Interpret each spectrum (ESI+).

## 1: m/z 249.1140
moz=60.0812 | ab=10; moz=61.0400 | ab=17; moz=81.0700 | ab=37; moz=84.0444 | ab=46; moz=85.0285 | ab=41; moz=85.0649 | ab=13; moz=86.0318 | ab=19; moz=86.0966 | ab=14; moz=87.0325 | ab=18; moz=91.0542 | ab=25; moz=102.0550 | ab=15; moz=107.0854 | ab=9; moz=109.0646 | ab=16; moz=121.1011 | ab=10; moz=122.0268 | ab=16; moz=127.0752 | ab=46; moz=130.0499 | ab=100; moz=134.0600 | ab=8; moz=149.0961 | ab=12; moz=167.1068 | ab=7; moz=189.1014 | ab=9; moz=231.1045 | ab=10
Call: Fragments with one fitting formula: 149.0961 C10H13O+, 121.1011 C9H13+, 107.0854 C8H11+, 91.0542 C7H7+, 85.0649 C5H9O+, 85.0285 C4H5O2+, 81.0700 C6H9+. Possible markers: 91.0542 (benzyl or tropylium), 85.0285 (the acylcarnitine marker). No confident formula. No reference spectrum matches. Observed at 1.8 min.

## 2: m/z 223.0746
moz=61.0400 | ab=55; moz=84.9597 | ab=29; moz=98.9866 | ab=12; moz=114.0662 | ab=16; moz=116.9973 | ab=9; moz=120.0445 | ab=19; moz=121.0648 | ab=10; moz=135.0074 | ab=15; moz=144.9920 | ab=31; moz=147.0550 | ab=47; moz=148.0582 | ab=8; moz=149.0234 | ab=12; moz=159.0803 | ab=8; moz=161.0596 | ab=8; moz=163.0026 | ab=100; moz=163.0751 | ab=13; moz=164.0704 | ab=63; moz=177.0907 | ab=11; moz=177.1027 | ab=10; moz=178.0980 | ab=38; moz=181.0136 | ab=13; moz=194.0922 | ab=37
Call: Best ion formula, uncertain: C7H15N2O4S+. A better scan would help confirm this. Much of the strong signal is not assigned to this ion. Observed at 1.8 min.

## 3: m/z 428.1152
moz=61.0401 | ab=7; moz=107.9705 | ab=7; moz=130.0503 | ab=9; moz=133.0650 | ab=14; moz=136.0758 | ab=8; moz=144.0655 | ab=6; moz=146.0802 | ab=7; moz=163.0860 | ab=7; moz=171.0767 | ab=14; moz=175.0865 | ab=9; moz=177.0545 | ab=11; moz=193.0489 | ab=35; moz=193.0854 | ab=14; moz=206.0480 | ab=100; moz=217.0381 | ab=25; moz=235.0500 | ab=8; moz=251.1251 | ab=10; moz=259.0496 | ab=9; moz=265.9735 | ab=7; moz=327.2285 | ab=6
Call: Best ion formula, uncertain: C16H23NNaO11+. This ion alone may not settle the call. Observed at 1.8 min.

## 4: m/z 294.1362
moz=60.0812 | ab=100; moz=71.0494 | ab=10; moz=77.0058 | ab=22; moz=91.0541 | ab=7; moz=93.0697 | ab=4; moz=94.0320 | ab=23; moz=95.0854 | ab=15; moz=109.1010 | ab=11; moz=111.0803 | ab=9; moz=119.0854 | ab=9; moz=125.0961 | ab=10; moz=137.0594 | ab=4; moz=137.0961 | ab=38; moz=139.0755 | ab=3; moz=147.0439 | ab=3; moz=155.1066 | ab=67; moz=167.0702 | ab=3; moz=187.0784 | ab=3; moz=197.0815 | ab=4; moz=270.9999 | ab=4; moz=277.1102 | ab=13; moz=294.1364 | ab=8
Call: Best ion formula, uncertain: C12H24NO5S+. A better scan would help confirm this. (p = 0.88). Observed at 1.8 min.
Fragment ions: m/z 294.1364 C12H24NO5S+ precursor | m/z 277.1102 C12H21O5S+ (loss of NH3) | m/z 155.1066 C9H15O2+ | m/z 137.0961 C9H13O+ | m/z 125.0961 C8H13O+ | m/z 119.0854 C9H11+ | m/z 111.0803 C7H11O+ | m/z 109.1010 C8H13+ | m/z 95.0854 C7H11+ | m/z 94.0320 C2H8NOS+ | m/z 91.0541 C7H7+ | m/z 77.0058 C2H5OS+ | m/z 71.0494 C4H7O+ | m/z 60.0812 C3H10N+

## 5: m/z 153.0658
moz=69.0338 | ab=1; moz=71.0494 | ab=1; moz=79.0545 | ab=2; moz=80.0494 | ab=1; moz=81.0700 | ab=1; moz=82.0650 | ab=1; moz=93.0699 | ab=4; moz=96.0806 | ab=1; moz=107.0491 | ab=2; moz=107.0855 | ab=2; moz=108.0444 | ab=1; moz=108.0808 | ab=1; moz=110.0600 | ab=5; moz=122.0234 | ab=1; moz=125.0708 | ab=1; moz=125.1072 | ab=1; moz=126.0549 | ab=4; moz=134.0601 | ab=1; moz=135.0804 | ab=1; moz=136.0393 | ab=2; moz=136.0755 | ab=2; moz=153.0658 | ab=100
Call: Tentatively N1-Methyl-2-pyridone-5-carboxamide, Cn1cc(C(N)=O)ccc1=O (C7H8N2O2, [M+H]+). (p = 0.62). Observed at 1.8 min.
Ranked candidates for C7H8N2O2 [M+H]+: 0.62 N1-Methyl-2-pyridone-5-carboxamide, Cn1cc(C(N)=O)ccc1=O | 0.38 none of these
Fragment ions: m/z 153.0658 C7H9N2O2+ precursor | m/z 136.0393 C7H6NO2+ (loss of NH3) | m/z 126.0549 C6H8NO2+ (loss of HCN) | m/z 125.0708 C6H9N2O+ (loss of CO) | m/z 122.0234 C6H4NO2+ (loss of CH5N) | m/z 110.0600 C6H8NO+ (loss of HNCO) | m/z 108.0444 C6H6NO+ (loss of CH3NO) | m/z 82.0650 C5H8N+ (loss of C2HNO2) | m/z 81.0700 C6H9+ (loss of CN2O2) | m/z 80.0494 C5H6N+ (loss of C2H3NO2) | m/z 79.0545 C6H7+ (loss of CH2N2O2) | m/z 71.0494 C4H7O+ (loss of C3H2N2O) | m/z 69.0338 C4H5O+ (loss of C3H4N2O)

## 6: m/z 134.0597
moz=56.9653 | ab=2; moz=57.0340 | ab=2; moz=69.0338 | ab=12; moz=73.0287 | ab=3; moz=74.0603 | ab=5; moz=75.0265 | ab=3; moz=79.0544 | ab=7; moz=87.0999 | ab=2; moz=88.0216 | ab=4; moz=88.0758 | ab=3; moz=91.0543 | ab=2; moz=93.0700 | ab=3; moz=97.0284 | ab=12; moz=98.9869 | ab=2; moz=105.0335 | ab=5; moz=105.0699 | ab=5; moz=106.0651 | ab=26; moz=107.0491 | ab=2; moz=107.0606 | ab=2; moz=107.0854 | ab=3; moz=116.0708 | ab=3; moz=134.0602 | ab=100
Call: C8H8NO+; most likely C8H7NO as [M+H]+. No structure assigned. (p = 0.80). Observed at 1.8 min.
Ranked candidates for C8H7NO [M+H]+: 0.19 2-Oxindole, O=C1Cc2ccccc2N1 | 0.13 3-hydroxyindole, Oc1c[nH]c2ccccc12 | 0.07 Mandelonitrile, N#CC(O)c1ccccc1 | 0.03 5-hydroxyindole, Oc1ccc2[nH]ccc2c1 | 0.58 none of these
Fragment ions: m/z 134.0602 C8H8NO+ precursor | m/z 107.0491 C7H7O+ (loss of HCN) | m/z 106.0651 C7H8N+ (loss of CO) | m/z 105.0335 C7H5O+ (loss of CH3N) | m/z 91.0543 C7H7+ (loss of HNCO) | m/z 79.0544 C6H7+ (loss of C2HNO) | m/z 69.0338 C4H5O+ (loss of C4H3N) | m/z 57.0340 C3H5O+ (loss of C5H3N)

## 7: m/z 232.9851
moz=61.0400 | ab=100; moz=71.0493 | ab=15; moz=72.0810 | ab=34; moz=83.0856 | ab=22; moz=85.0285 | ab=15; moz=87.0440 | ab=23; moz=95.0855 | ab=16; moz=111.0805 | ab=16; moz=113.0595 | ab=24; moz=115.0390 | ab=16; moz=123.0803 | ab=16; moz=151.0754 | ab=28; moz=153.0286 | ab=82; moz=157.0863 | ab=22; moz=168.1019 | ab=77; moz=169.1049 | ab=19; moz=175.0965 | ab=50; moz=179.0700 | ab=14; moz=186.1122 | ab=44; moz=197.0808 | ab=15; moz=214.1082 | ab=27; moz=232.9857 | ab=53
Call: Mass differences fit SO3 to 153.0286. Fragments with one fitting formula: 85.0285 C4H5O2+. No confident formula. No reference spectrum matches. Observed at 1.8 min.

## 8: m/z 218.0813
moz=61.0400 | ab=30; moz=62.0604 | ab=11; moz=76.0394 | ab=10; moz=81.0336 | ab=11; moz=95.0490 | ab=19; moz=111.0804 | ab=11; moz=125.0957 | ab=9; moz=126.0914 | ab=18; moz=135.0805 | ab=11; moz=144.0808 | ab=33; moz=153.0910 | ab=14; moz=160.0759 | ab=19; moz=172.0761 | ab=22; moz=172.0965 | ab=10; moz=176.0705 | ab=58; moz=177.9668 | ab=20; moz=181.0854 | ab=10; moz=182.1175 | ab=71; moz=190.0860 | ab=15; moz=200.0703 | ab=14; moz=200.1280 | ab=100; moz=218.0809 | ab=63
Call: The ion is C12H12NO3+. Observed at 1.8 min.

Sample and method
Sample origin: Homo sapiens
Mass spectrometer: Q Exactive
Sample: material: urine; clinical group: no diabetes, overweight; method: C18 RP-UHPLC, positive mode, Q Exactive
Project: IIN - Seed Urine Data
Tags: Urine, Diabetes, Human
